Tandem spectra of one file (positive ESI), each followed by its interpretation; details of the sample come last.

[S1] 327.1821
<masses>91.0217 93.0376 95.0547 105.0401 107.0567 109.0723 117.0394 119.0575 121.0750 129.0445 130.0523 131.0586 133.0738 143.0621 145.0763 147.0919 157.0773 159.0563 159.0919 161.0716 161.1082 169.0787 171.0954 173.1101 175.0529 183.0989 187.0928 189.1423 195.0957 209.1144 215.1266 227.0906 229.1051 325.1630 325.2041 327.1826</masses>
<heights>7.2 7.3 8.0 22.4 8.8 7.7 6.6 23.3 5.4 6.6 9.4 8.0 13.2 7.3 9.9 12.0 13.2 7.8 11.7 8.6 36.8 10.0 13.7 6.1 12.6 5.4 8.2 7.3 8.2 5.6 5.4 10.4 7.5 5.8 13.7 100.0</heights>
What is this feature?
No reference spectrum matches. No confident formula. By mass alone: 159.0919 C10H11N2+, 147.0919 C9H11N2+, 145.0763 C9H9N2+, 129.0445 C8H5N2+. Possible markers: 159.0919 (tryptophan immonium). RT 294 s.

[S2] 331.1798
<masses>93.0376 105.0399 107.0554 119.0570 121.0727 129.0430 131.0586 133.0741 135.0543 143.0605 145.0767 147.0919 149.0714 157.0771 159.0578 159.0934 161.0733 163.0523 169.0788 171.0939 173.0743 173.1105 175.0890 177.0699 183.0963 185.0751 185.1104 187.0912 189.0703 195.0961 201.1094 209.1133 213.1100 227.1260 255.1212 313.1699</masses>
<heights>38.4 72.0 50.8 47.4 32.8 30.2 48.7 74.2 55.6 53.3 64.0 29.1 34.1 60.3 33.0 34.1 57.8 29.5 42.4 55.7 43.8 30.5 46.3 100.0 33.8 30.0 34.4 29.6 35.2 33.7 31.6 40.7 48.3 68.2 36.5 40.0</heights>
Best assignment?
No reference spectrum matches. No confident formula. By mass alone: 147.0919 C9H11N2+, 143.0605 C9H7N2+. RT 229 s.

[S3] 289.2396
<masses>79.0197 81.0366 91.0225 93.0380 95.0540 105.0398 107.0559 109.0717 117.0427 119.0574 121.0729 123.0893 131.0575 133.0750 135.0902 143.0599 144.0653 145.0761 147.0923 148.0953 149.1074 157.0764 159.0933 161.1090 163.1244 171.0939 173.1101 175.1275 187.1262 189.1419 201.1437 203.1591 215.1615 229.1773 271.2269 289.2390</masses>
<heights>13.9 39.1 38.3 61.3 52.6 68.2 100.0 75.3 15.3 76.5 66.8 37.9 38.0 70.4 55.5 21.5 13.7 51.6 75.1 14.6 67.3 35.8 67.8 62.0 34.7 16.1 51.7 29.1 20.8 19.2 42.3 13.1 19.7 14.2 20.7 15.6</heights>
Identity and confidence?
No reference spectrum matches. No confident formula. By mass alone: 149.1074 C9H13N2+, 145.0761 C9H9N2+. RT 329 s.

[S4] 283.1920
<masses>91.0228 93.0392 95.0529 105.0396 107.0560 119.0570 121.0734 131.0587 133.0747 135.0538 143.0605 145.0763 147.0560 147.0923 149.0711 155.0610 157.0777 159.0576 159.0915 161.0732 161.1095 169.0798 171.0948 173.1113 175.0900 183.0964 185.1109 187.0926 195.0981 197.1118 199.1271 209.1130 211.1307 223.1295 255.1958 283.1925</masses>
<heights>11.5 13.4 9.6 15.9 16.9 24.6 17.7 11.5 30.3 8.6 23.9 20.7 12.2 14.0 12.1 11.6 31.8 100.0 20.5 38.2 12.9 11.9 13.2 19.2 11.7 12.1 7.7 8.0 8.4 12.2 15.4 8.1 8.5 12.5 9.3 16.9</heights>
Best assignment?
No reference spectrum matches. No confident formula. By mass alone: 159.0915 C10H11N2+, 147.0923 C9H11N2+, 145.0763 C9H9N2+, 143.0605 C9H7N2+. Possible markers: 159.0915 (tryptophan immonium). RT 265 s.

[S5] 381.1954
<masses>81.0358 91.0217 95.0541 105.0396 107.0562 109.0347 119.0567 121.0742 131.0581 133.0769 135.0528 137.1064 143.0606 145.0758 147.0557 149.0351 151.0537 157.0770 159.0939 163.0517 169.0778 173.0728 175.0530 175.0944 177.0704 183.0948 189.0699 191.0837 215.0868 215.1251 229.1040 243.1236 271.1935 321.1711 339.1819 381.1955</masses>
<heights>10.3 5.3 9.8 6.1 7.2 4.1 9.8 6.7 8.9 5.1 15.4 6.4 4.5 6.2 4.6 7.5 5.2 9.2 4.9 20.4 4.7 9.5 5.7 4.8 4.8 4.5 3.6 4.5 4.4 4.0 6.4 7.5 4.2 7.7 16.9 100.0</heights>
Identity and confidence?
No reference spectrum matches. No confident formula. By mass alone: 145.0758 C9H9N2+, 143.0606 C9H7N2+. RT 367 s.

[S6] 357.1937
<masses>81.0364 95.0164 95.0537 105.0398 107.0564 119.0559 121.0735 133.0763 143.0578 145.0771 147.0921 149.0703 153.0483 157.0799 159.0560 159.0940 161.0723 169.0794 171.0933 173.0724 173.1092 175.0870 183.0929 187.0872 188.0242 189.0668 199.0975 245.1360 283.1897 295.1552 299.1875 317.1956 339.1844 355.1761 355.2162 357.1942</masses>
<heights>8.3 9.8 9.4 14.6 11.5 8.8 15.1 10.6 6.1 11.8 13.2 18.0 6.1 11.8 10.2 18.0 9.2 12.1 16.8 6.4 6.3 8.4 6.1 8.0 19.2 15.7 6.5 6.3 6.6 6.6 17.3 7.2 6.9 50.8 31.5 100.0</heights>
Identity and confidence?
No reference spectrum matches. No confident formula. By mass alone: 147.0921 C9H11N2+, 133.0763 C8H9N2+. RT 317 s.

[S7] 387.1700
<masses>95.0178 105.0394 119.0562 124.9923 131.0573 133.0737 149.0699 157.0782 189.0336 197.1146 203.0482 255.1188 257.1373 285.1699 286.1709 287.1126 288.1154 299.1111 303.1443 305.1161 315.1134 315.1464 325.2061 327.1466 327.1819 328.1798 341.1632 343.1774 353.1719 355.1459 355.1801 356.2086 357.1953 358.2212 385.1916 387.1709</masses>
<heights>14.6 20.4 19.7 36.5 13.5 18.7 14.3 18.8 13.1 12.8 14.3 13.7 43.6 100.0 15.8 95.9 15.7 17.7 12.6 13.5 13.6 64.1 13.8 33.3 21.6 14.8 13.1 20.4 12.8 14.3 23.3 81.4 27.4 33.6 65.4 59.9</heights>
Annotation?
Reads as calcium adduct ion (CaC18H30NO4Na+). RT 240 s.

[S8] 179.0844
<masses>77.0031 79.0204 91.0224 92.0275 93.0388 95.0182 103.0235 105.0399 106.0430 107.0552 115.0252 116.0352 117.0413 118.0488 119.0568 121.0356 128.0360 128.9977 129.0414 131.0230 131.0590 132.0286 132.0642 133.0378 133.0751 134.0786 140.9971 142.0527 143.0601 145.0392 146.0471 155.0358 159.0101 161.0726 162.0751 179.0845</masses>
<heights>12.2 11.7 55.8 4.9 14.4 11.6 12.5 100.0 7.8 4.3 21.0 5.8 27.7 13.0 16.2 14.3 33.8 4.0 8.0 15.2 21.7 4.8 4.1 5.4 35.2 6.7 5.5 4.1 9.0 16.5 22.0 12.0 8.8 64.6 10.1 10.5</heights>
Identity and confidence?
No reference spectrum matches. No confident formula. Neutral losses: H2O to 161.0726. RT 264 s.

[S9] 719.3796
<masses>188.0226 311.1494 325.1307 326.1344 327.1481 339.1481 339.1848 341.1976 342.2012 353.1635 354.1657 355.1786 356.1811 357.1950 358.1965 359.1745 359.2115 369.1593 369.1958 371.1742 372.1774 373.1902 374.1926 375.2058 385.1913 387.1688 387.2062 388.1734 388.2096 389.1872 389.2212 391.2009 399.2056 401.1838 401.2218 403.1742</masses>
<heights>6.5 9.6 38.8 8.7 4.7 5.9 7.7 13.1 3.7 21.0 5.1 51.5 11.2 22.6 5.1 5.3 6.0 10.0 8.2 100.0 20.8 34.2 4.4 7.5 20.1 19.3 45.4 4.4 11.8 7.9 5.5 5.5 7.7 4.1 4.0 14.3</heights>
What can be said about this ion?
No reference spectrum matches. Formula candidates: C34H59N2O12S+ 0.20. RT 229 s.

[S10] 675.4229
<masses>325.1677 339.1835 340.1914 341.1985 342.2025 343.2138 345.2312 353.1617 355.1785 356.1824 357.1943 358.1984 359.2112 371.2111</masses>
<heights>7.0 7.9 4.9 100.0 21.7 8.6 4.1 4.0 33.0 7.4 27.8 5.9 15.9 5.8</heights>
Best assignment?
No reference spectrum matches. Formula candidates: C37H59N2O9+ 0.14. RT 268 s.

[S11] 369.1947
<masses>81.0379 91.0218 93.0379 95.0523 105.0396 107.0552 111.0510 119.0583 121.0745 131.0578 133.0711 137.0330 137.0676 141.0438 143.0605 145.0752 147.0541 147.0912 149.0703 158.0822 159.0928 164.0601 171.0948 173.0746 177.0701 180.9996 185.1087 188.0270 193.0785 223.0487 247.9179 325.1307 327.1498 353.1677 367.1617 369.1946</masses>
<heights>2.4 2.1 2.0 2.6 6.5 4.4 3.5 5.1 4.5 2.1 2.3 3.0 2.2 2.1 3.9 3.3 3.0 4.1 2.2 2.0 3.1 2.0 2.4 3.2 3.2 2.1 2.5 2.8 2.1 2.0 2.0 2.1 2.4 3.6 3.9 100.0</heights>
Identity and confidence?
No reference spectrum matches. No confident formula. By mass alone: 147.0912 C9H11N2+, 143.0605 C9H7N2+. RT 219 s.

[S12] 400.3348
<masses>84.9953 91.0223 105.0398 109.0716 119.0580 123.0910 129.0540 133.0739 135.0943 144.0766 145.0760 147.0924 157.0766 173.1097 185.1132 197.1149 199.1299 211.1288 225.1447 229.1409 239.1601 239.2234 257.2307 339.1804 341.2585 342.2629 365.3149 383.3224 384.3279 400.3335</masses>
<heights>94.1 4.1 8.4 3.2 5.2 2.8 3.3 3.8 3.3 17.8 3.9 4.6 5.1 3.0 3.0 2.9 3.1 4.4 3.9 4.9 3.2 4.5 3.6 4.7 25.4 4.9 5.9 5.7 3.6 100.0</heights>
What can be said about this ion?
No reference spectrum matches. No confident formula. By mass alone: 157.0766 C10H9N2+, 144.0766 C5H10N3O2+. RT 352 s.

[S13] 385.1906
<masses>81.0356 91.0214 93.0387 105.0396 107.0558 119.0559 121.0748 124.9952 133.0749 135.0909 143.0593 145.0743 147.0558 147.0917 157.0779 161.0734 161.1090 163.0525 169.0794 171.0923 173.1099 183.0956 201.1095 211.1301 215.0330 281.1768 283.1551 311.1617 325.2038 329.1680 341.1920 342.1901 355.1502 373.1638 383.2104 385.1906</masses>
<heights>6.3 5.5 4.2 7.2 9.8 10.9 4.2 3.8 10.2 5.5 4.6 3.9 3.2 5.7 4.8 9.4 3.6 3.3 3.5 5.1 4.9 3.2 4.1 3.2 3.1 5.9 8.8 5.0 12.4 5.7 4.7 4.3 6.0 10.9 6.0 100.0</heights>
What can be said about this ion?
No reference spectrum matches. No confident formula. By mass alone: 171.0923 C11H11N2+, 147.0917 C9H11N2+. RT 286 s.

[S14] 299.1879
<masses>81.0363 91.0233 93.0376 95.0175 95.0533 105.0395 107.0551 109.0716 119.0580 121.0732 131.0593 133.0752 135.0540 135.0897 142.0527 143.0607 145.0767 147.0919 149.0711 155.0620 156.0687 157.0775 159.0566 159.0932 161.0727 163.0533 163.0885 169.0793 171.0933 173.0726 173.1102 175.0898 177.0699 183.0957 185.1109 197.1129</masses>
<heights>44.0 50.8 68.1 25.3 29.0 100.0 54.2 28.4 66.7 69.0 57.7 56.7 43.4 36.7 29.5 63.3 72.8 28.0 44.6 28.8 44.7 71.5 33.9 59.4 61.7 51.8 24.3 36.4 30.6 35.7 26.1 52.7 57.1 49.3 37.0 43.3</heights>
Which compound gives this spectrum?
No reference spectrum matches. No confident formula. By mass alone: 147.0919 C9H11N2+, 143.0607 C9H7N2+. RT 361 s.

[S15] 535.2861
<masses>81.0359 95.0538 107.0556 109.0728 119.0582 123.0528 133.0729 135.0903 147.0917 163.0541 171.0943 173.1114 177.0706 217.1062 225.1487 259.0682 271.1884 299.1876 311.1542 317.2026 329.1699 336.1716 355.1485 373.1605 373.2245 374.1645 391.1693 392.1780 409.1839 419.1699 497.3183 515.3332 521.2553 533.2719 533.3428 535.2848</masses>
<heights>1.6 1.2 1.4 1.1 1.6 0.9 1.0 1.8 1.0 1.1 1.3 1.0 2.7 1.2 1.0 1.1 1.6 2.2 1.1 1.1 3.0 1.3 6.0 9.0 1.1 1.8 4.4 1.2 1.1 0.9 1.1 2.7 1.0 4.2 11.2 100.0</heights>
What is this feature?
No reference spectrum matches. No confident formula. By mass alone: 147.0917 C9H11N2+. RT 285 s.

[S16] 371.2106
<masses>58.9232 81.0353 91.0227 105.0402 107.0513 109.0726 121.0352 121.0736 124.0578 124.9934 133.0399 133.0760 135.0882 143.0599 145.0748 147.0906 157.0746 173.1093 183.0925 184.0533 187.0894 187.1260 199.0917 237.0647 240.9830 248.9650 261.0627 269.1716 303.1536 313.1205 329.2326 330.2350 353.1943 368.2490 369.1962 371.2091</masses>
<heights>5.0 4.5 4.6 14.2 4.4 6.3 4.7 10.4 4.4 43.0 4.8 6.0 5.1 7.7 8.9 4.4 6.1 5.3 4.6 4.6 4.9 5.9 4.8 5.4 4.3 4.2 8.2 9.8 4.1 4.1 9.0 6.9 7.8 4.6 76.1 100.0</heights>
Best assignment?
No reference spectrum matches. No confident formula. By mass alone: 143.0599 C9H7N2+, 133.0760 C8H9N2+. RT 352 s.

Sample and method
Sample origin: Sarcophyton trocheliophorum
MS platform: maXis
Study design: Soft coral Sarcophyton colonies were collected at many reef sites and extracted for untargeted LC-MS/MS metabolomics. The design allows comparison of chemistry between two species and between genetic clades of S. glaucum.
Sample: method: C18 reverse phase, ESI positive, maXis; latitude and longitude as deposited: 7.54 N, 134.47 E; material: soft coral tissue, dried; extract: dichloromethane-methanol (1:1)
Data set: Sarcophyton coral samples from Palau
